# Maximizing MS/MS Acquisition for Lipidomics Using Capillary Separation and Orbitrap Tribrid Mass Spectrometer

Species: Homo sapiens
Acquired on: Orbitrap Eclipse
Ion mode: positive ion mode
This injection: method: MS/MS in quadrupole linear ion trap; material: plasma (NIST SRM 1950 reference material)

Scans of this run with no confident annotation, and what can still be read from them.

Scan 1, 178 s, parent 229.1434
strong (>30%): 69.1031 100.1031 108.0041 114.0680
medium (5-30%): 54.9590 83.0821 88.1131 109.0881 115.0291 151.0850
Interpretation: Best ion formula, uncertain: C12H21O4+. This ion alone may not settle the call. Much of the strong signal is not assigned to this ion.

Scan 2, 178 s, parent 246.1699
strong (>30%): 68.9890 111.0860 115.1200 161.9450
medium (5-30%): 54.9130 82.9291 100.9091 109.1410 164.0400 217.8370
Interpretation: Best ion formula, uncertain: C12H24NO4+. Much of the strong signal is not assigned to this ion.

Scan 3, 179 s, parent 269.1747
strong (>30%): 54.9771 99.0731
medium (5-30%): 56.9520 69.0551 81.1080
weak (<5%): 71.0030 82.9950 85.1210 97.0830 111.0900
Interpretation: The ion is C15H25O4+. A better scan would help confirm this. Much of the strong signal is not assigned to this ion.

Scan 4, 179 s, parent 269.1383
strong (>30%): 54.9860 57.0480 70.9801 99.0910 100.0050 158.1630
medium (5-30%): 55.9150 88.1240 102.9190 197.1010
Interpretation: Best ion formula, uncertain: C14H21O5+. This ion alone may not settle the call. Much of the strong signal is not assigned to this ion.

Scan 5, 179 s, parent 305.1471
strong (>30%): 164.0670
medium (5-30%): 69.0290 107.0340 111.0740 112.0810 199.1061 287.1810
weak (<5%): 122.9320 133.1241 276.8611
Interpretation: Best ion formula, uncertain: C14H22N2NaO4+. Confidence 0.59.
Fragment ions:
- 107.0340 C3H7O4+
- 164.0670 C7H11NNaO2+

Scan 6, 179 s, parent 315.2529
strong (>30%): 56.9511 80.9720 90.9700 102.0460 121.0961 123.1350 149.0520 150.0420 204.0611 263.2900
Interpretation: Best ion formula, uncertain: C18H35O4+. Much of the strong signal is not assigned to this ion.

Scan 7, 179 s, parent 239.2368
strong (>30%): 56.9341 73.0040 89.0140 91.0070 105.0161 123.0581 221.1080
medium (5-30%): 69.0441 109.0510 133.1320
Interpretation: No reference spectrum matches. No confident formula.

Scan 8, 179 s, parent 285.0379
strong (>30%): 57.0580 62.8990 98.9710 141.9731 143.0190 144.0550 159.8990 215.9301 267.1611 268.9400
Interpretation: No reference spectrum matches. No confident formula.

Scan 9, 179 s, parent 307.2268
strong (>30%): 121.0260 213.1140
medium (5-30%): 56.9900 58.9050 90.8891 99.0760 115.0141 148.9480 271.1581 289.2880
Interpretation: Best ion formula, uncertain: C19H31O3+. A better scan would help confirm this. Much of the strong signal is not assigned to this ion.

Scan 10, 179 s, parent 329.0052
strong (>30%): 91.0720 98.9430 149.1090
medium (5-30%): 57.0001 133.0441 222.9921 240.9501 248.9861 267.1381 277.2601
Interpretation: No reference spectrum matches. No confident formula.

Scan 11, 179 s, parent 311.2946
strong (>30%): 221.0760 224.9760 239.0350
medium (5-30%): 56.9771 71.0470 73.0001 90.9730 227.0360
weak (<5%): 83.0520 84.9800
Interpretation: Best ion formula, uncertain: C20H39O2+. Much of the strong signal is not assigned to this ion.

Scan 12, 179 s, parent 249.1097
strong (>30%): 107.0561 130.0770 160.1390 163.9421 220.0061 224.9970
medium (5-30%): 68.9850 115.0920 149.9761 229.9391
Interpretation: Best ion formula, uncertain: C12H18NaO4+. A better scan would help confirm this. Much of the strong signal is not assigned to this ion.

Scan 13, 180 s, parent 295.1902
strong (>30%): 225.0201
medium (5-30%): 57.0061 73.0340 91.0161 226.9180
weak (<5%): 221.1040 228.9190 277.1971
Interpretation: Likely siloxane background ion. A better scan would help confirm this. Confidence 0.93.

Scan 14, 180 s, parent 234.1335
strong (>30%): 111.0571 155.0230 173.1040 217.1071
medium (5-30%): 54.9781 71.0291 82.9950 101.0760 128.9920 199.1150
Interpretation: Best ion formula, uncertain: C10H20NO5+.

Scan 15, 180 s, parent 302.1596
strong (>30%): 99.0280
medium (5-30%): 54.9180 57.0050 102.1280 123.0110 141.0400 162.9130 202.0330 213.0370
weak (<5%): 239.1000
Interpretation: The ion is C14H24NO6+. A better scan would help confirm this.

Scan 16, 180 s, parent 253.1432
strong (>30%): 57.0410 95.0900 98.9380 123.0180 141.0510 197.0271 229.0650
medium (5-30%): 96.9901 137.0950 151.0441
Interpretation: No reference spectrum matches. No confident formula.

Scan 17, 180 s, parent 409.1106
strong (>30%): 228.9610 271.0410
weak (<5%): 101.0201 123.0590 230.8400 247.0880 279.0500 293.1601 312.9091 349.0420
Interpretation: Best ion formula, uncertain: C17H22NaO10+.

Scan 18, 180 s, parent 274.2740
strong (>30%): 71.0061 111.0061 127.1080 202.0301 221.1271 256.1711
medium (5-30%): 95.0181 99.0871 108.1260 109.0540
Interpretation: Best ion formula, uncertain: C16H36NO2+.

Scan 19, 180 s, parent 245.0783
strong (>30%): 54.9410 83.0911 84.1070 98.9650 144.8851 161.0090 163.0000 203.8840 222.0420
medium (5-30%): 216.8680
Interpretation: Best ion formula, uncertain: C12H14NaO4+. Much of the strong signal is not assigned to this ion.

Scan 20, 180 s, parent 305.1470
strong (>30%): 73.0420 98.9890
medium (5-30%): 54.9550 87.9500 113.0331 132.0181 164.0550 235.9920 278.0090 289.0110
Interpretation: Best ion formula, uncertain: C14H22N2NaO4+. This ion alone may not settle the call. Much of the strong signal is not assigned to this ion.

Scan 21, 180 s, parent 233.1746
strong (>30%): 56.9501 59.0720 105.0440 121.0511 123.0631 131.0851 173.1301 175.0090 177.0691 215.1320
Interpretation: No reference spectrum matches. No confident formula.

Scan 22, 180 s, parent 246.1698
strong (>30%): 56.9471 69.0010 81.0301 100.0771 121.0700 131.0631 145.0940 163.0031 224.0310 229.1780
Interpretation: Best ion formula, uncertain: C12H24NO4+. Much of the strong signal is not assigned to this ion.

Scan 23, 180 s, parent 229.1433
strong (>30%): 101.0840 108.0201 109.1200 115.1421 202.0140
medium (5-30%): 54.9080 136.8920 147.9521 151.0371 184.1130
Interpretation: Best ion formula, uncertain: C12H21O4+. This ion alone may not settle the call. Much of the strong signal is not assigned to this ion.

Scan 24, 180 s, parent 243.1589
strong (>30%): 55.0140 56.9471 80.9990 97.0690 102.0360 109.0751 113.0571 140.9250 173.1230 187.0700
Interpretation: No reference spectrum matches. No confident formula.

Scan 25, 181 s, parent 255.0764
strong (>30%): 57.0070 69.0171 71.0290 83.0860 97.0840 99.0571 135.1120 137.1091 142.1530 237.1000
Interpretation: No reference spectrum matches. No confident formula.

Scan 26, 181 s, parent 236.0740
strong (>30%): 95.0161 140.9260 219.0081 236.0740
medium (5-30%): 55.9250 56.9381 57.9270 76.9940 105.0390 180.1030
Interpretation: The ion is C12H14NO2S+. A better scan would help confirm this. Much of the strong signal is not assigned to this ion.

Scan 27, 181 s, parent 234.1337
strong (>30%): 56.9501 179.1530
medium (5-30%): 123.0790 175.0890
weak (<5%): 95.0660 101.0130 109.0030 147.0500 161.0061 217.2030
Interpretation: Best ion formula, uncertain: C10H20NO5+. A better scan would help confirm this. Much of the strong signal is not assigned to this ion.

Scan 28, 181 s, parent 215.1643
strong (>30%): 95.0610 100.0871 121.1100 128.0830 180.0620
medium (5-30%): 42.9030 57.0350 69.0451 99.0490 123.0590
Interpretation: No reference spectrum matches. No confident formula.

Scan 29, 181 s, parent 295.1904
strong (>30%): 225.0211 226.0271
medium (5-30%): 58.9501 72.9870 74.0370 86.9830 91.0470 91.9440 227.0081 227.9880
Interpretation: Likely siloxane background ion. A better scan would help confirm this. Confidence 0.93.

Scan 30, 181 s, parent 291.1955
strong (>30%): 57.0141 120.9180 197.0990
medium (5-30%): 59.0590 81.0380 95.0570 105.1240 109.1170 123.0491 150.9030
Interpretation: Best ion formula, uncertain: C18H27O3+. Much of the strong signal is not assigned to this ion.

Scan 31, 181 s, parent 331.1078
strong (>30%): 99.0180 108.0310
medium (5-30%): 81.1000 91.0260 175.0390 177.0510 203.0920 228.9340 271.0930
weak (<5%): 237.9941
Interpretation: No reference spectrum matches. Tentative formulas, best first: C20H15N2O3+ (43% of fragment height).

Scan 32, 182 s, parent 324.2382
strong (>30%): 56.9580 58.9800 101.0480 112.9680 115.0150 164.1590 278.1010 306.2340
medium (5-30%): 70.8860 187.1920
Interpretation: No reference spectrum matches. No confident formula.

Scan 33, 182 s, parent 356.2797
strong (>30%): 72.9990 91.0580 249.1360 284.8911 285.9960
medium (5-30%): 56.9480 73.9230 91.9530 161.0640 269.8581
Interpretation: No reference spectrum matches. No confident formula.

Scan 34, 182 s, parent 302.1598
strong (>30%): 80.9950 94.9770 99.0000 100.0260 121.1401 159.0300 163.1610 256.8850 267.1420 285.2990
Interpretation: The ion is C14H24NO6+. A better scan would help confirm this. Much of the strong signal is not assigned to this ion.
